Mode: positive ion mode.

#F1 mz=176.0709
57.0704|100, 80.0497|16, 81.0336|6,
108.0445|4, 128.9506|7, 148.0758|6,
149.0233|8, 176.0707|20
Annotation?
Ion formula probably C10H10NO2+. Possibly formed in the source. RT 1.4 min.

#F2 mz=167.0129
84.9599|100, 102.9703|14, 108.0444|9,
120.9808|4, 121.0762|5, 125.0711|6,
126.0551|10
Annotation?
Probably not a sample metabolite as such: calcium adduct ion, CaC5H7N2O2+. RT 1.5 min.

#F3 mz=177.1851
57.0704|100 (C4H9+), 58.0737|4, 81.0337|5,
83.0491|6, 91.8924|4, 110.0603|4,
111.0442|20, 119.0492|10, 121.0761|4,
122.0600|5, 128.9508|13, 133.0757|4,
137.0710|5, 149.0232|13, 150.0915|8,
151.0867|5, 160.0759|6
Identity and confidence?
Ion formula probably C10H25O2+. RT 1.7 min.
Structure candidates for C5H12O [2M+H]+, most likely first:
  Methyl tert-butyl ether, COC(C)(C)C (0.30)
  not listed (0.70)

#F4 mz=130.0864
55.0547|16 (C4H7+ (loss of C2H5NO2)), 56.0499|9 (C3H6N+ (loss of C3H6O2)), 57.0340|17 (C3H5O+ (loss of C3H7NO)),
57.0704|13 (C4H9+ (loss of C2H3NO2)), 60.0449|10 (C2H6NO+ (loss of C4H6O)), 67.0547|27 (C5H7+ (loss of CH5NO2)),
69.0702|10 (C5H9+ (loss of CH3NO2)), 71.0495|14 (C4H7O+ (loss of C2H5NO)), 71.9296|11,
72.9375|8, 74.0603|14 (C3H8NO+ (loss of C3H4O)), 78.9973|12,
83.0493|32 (C5H7O+ (loss of CH5NO)), 84.0445|67 (C4H6NO+ (loss of C2H6O)), 84.0810|64 (C5H10N+ (loss of CH2O2)),
84.9599|8, 85.0285|8 (C4H5O2+ (loss of C2H7N)), 85.0649|15 (C5H9O+ (loss of CH3NO)),
86.0602|11 (C4H8NO+ (loss of C2H4O)), 86.0965|8 (C5H12N+ (loss of CO2)), 88.0760|25 (C4H10NO+ (loss of C2H2O)),
88.9527|56, 89.9400|21, 94.0652|11 (C6H8N+ (loss of 2 H2O)),
95.0491|15 (C6H7O+ (loss of H2O + NH3)), 97.0077|32, 101.0597|12 (C5H9O2+ (loss of CH3N)),
102.0912|20 (C5H12NO+ (loss of CO)), 107.9504|23, 111.0441|16,
112.0757|52 (C6H10NO+ (loss of H2O)), 113.0596|14 (C6H9O2+ (loss of NH3)), 113.9638|11,
120.0238|11, 125.9611|11, 130.0864|100 (C6H12NO2+ (precursor))
Identity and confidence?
Ion C6H12NO2+, likely [M+H]+ of C6H11NO2; structure open. RT 1.4 min.
Structure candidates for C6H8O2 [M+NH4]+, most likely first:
  2-Hydroxy-3-methyl-2-cyclopenten-1-one, CC1=C(O)C(=O)CC1 (0.14)
  4-hydroxyhex-2-ynal, CCC(O)C#CC=O (0.04)
  not listed (0.82)

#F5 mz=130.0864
55.0547|9 (C4H7+ (loss of C2H5NO2)), 56.0500|10 (C3H6N+ (loss of C3H6O2)), 57.0340|14 (C3H5O+ (loss of C3H7NO)),
60.0449|8 (C2H6NO+ (loss of C4H6O)), 67.0547|19 (C5H7+ (loss of CH5NO2)), 69.0702|8 (C5H9+ (loss of CH3NO2)),
71.0494|8 (C4H7O+ (loss of C2H5NO)), 71.9296|13, 74.0604|12 (C3H8NO+ (loss of C3H4O)),
78.9974|10, 82.0654|9 (C5H8N+ (loss of CH4O2)), 83.0494|25 (C5H7O+ (loss of CH5NO)),
84.0446|52 (C4H6NO+ (loss of C2H6O)), 84.0810|56 (C5H10N+ (loss of CH2O2)), 84.9598|12,
85.0287|10 (C4H5O2+ (loss of C2H7N)), 85.0650|11 (C5H9O+ (loss of CH3NO)), 86.0603|9 (C4H8NO+ (loss of C2H4O)),
87.0042|15, 88.0758|18 (C4H10NO+ (loss of C2H2O)), 88.9527|53,
89.9399|19, 94.0654|7 (C6H8N+ (loss of 2 H2O)), 95.0493|15 (C6H7O+ (loss of H2O + NH3)),
97.0077|33, 101.0597|8 (C5H9O2+ (loss of CH3N)), 102.0221|8,
102.0914|20 (C5H12NO+ (loss of CO)), 106.9633|10, 107.9505|26,
112.0758|34 (C6H10NO+ (loss of H2O)), 113.0598|14 (C6H9O2+ (loss of NH3)), 113.9637|17,
120.0240|9, 125.9611|19, 130.0864|100 (C6H12NO2+ (precursor))
What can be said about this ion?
Ion C6H12NO2+, likely [M+H]+ of C6H11NO2; structure open. RT 1.6 min.

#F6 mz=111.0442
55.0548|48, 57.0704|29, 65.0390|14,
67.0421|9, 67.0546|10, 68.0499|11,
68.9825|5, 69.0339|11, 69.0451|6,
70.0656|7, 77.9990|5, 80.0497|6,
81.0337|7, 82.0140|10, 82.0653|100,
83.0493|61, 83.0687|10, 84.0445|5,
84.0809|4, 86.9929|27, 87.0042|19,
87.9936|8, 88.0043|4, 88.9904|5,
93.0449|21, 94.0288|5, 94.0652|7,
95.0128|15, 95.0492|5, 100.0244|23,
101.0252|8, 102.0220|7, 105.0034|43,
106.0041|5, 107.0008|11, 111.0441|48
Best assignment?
Ion C6H7O2+, likely [M+H]+ of C6H6O2; structure open. RT 1.5 min.

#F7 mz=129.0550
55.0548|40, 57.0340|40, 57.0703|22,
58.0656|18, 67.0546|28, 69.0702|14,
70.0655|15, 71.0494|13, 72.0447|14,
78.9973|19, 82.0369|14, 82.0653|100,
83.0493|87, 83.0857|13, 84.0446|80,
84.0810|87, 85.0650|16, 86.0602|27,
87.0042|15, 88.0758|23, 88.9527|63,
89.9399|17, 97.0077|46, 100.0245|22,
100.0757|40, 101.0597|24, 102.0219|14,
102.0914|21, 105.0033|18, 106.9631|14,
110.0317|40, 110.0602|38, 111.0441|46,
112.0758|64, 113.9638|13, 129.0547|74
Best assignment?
Mass differences fit H2O to 111.0441, CO to 101.0597, CH2O2 to 83.0493, C2H2O3 to 55.0548. By mass alone: 111.0441 C6H7O2+, 101.0597 C5H9O2+, 85.0650 C5H9O+, 84.0446 C4H6NO+, 83.0493 C5H7O+, 72.0447 C3H6NO+, 71.0494 C4H7O+, 69.0702 C5H9+, 67.0546 C5H7+, 57.0703 C4H9+, 57.0340 C3H5O+. Often a marker: 84.0446 (glutamate or glutamine fragment); isomers are possible. RT 1.5 min.

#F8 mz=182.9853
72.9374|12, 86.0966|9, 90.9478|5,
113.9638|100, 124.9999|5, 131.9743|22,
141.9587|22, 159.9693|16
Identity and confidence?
Reads as inorganic or metal-containing ion. RT 1.5 min.

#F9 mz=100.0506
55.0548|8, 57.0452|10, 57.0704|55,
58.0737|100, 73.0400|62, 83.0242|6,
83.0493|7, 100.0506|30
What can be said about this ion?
Ion C3H6N3O+, likely [M+H]+ of C3H5N3O; structure open. Much of the strong signal is not assigned to this ion. RT 1.6 min.

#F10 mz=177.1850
57.0704|100 (C4H9+), 58.0737|6, 111.0440|12,
128.9508|9, 149.0234|11, 150.0914|6,
160.0759|4
Which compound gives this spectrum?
Ion formula probably C10H25O2+. RT 1.5 min.
Structure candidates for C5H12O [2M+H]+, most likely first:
  Methyl tert-butyl ether, COC(C)(C)C (0.30)
  not listed (0.70)

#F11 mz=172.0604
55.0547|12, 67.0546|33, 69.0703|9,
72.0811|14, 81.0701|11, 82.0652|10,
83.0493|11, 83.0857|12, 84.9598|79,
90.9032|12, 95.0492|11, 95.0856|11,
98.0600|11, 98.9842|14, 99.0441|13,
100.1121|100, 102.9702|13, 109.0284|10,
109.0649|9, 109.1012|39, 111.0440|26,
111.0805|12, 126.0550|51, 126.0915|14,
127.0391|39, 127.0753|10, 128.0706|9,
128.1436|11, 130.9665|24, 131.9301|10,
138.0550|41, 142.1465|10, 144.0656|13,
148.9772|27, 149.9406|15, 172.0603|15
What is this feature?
Composition C7H10NO4+; not identified further. This scan alone may not settle the call. Much of the strong signal is not assigned to this ion. RT 1.4 min.

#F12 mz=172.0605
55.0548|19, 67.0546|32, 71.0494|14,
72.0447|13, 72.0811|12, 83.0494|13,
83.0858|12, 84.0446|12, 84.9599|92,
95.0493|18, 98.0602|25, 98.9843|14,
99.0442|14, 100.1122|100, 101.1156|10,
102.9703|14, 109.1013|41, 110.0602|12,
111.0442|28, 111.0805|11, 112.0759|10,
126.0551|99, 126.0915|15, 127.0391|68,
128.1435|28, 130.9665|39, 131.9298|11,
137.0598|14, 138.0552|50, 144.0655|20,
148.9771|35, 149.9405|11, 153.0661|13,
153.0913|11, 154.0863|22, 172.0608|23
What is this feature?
Composition C7H10NO4+; not identified further. This scan alone may not settle the call. RT 1.5 min.

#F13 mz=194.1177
53.8986|3, 58.0656|15 (C3H8N+), 80.0497|10 (C5H6N+),
81.0337|5 (C5H5O+), 81.0700|5 (C6H9+), 89.0598|14,
93.0699|4 (C7H9+), 96.0202|3, 98.0602|14 (C5H8NO+ (loss of C6H8O)),
108.0445|5 (C6H6NO+ (loss of C5H10O)), 118.8486|4, 133.0858|4,
134.0602|5 (C8H8NO+ (loss of C3H8O)), 135.0441|46 (C8H7O2+ (loss of C3H9N)), 138.0663|55,
148.0757|11 (C9H10NO+ (loss of C2H6O)), 149.0962|6 (C10H13O+ (loss of CH3NO)), 149.9608|4,
152.0709|5 (C8H10NO2+ (loss of C3H6)), 166.0864|5 (C9H12NO2+ (loss of C2H4)), 169.9256|4,
172.9779|6, 176.0706|15, 177.1031|8,
178.0866|7 (C10H12NO2+ (loss of CH4)), 194.1178|100 (C11H16NO2+ (precursor))
Identity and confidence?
Ion C11H16NO2+, likely [M+H]+ of C11H15NO2; structure open. RT 1.6 min.

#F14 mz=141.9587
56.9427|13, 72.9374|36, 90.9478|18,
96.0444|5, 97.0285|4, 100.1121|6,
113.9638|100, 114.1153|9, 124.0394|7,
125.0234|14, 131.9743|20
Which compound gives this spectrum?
Reads as inorganic or metal-containing ion. RT 1.6 min.

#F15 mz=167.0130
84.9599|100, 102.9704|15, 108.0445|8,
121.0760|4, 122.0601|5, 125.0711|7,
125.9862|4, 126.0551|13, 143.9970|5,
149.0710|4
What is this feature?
Probably not a sample metabolite as such: calcium adduct ion, CaC5H7N2O2+. RT 1.4 min.

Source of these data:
Sample origin: Homo sapiens
Instrument: Q Exactive
Material: human milk
